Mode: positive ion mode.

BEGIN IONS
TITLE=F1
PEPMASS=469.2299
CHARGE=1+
114.1027 9 C5H12N3+
115.0868 4 C5H11N2O+
144.0654 5 C6H10NO3+
156.1137 3 C7H14N3O+
162.0759 5 C6H12NO4+
177.0546 29 C10H9O3+
265.1537 4
290.1503 16 C15H20N3O3+
307.1763 28
349.1872 4
355.8537 3
411.1951 4
433.2100 4 C21H29N4O6+ (2 H2O lost)
469.2289 100 C21H33N4O8+ (precursor)
END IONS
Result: Likely formula C21H32N4O8 ([M+H]+, ion C21H33N4O8+). RT = 3.1 min

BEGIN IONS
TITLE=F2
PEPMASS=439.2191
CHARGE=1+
123.0439 5 C7H7O2+
147.0440 8 C9H7O2+
195.0727 4 C4H11N4O5+
260.1395 7 C14H18N3O2+
277.1665 12 C14H21N4O2+
279.9554 6
332.1604 7 C17H22N3O4+
337.7891 9
337.8272 5
349.1874 100 C17H25N4O4+ (C3H6O3 lost)
403.1973 6 C20H27N4O5+ (2 H2O lost)
439.2189 73 C20H31N4O7+ (precursor)
END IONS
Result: Likely formula C20H30N4O7 ([M+H]+, ion C20H31N4O7+). This scan alone may not settle the call. RT = 3.1 min

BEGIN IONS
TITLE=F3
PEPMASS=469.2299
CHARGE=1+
114.1027 7 C5H12N3+
115.0869 3 C5H11N2O+
162.0761 4 C6H12NO4+
177.0546 32 C10H9O3+
265.1539 4 C14H21N2O3+
290.1497 15 C15H20N3O3+
307.1760 33
331.1746 3
332.1603 4 C17H22N3O4+
349.1869 8
373.1878 3
374.1702 4 C19H24N3O5+ (C2H9NO3 lost)
433.2072 4 C21H29N4O6+ (2 H2O lost)
469.2292 100 C21H33N4O8+ (precursor)
END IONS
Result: Likely formula C21H32N4O8 ([M+H]+, ion C21H33N4O8+). RT = 3.1 min

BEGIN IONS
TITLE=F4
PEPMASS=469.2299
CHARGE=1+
114.1029 10 C5H12N3+
115.0866 3 C5H11N2O+
144.0657 3 C6H10NO3+
162.0757 6 C6H12NO4+
177.0545 31 C10H9O3+
265.1545 4 C14H21N2O3+
290.1500 14 C15H20N3O3+
307.1762 31
331.1768 3
332.1600 3 C17H22N3O4+
349.1872 6
373.1870 3
433.2083 4 C21H29N4O6+ (2 H2O lost)
469.2292 100 C21H33N4O8+ (precursor)
END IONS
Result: Likely formula C21H32N4O8 ([M+H]+, ion C21H33N4O8+). RT = 3.1 min

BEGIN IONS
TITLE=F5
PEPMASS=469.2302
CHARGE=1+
114.1028 9 C5H12N3+
115.0868 3 C5H11N2O+
144.0656 3 C6H10NO3+
162.0759 5 C6H12NO4+
177.0546 32 C10H9O3+
265.1545 5 C14H21N2O3+
290.1497 14 C15H20N3O3+
307.1762 31
331.1763 3
332.1603 3 C17H22N3O4+
349.1869 7
373.1870 2
433.2076 4 C21H29N4O6+ (2 H2O lost)
469.2291 100 C21H33N4O8+ (precursor)
END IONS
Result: Likely formula C21H32N4O8 ([M+H]+, ion C21H33N4O8+). RT = 3.2 min

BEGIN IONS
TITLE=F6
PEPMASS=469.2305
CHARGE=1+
114.1028 9 C5H12N3+
115.0869 3 C5H11N2O+
144.0656 3 C6H10NO3+
162.0759 5 C6H12NO4+
177.0545 32 C10H9O3+
265.1547 4 C14H21N2O3+
290.1497 14 C15H20N3O3+
307.1762 30
331.1764 3
332.1602 3 C17H22N3O4+
349.1869 6
373.1868 3
433.2081 4 C21H29N4O6+ (2 H2O lost)
469.2291 100 C21H33N4O8+ (precursor)
END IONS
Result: Likely formula C21H32N4O8 ([M+H]+, ion C21H33N4O8+). RT = 3.2 min

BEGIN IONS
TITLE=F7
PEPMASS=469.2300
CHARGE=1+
114.1028 7 C5H12N3+
115.0870 3 C5H11N2O+
144.0658 2 C6H10NO3+
162.0762 5 C6H12NO4+
177.0546 28 C10H9O3+
265.1546 5 C14H21N2O3+
290.1498 14 C15H20N3O3+
307.1764 30
331.1756 2
349.1863 6
373.1859 2 C18H29O8+ (C3H4N4 lost)
374.1693 2
433.2074 4 C21H29N4O6+ (2 H2O lost)
469.2292 100 C21H33N4O8+ (precursor)
END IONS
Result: Likely formula C21H32N4O8 ([M+H]+, ion C21H33N4O8+). RT = 3.2 min

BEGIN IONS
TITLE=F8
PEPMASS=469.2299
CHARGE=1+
114.1029 9 C5H12N3+
115.0868 3 C5H11N2O+
144.0649 3
162.0755 4
177.0546 30 C10H9O3+
265.1552 4 C14H21N2O3+
290.1496 12 C15H20N3O3+
307.1762 30
331.1765 2
332.1590 2
349.1870 6
373.1862 2
433.2089 4 C21H29N4O6+ (2 H2O lost)
469.2292 100 C21H33N4O8+ (precursor)
END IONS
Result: Likely formula C21H32N4O8 ([M+H]+, ion C21H33N4O8+). RT = 3.2 min

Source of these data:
Organism: Albizia julibrissin
Mass spectrometer: Orbitrap Fusion
Run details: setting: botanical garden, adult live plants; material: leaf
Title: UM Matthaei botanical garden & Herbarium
